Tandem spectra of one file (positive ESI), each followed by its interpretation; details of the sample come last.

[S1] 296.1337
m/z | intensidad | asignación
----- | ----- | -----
120.042 | 999 | 
121.050 | 693 | 
122.057 | 611 | 
164.091 | 572 | C6H14NO4+
94.040 | 540 | C4H4N3+
108.044 | 430 | C6H6NO+
93.031 | 408 | 
77.038 | 291 | C6H5+
55.017 | 290 | C3H3O+
71.059 | 270 | C3H7N2+
-> Likely N6,N6-Dimethyladenosine, CN(C)c1ncnc2c1ncn2C1OC(CO)C(O)C1O (C12H17N5O4, [M+H]+). (p = 0.74). Eluted at 0.7 min.
Chance of each structure for C12H17N5O4 [M+H]+: N6,N6-Dimethyladenosine, CN(C)c1ncnc2c1ncn2C1OC(CO)C(O)C1O 0.74 | not listed 0.26

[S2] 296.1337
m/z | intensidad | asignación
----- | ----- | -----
120.042 | 999 | 
96.054 | 576 | C4H6N3+
122.058 | 507 | 
93.032 | 440 | 
66.021 | 309 | 
94.040 | 305 | C4H4N3+
121.053 | 284 | 
93.044 | 280 | C5H5N2+
77.039 | 218 | C6H5+
81.031 | 200 | 
-> Likely N6,N6-Dimethyladenosine, CN(C)c1ncnc2c1ncn2C1OC(CO)C(O)C1O (C12H17N5O4, [M+H]+). (p = 0.73). Eluted at 0.7 min.
Chance of each structure for C12H17N5O4 [M+H]+: N6,N6-Dimethyladenosine, CN(C)c1ncnc2c1ncn2C1OC(CO)C(O)C1O 0.73 | not listed 0.27

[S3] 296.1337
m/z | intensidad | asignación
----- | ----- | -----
120.043 | 999 | 
77.038 | 866 | C6H5+
93.032 | 539 | 
164.088 | 518 | 
119.033 | 309 | C4H7O4+
71.013 | 281 | C3H3O2+
121.050 | 259 | 
71.061 | 222 | C3H7N2+
117.058 | 197 | 
66.044 | 196 | 
-> Likely N6,N6-Dimethyladenosine, CN(C)c1ncnc2c1ncn2C1OC(CO)C(O)C1O (C12H17N5O4, [M+H]+). This scan alone may not settle the call. (p = 0.73). Eluted at 0.7 min.
Chance of each structure for C12H17N5O4 [M+H]+: N6,N6-Dimethyladenosine, CN(C)c1ncnc2c1ncn2C1OC(CO)C(O)C1O 0.73 | CN(C)c1ncnc2c1cnn2C1OC(CO)C(O)C1O 0.04 | not listed 0.23

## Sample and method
Organism: Antarctic bacteria
MS platform: Agilent QTOF
Treatment: lipopolysaccharide (LPS)
Medium: ES
Data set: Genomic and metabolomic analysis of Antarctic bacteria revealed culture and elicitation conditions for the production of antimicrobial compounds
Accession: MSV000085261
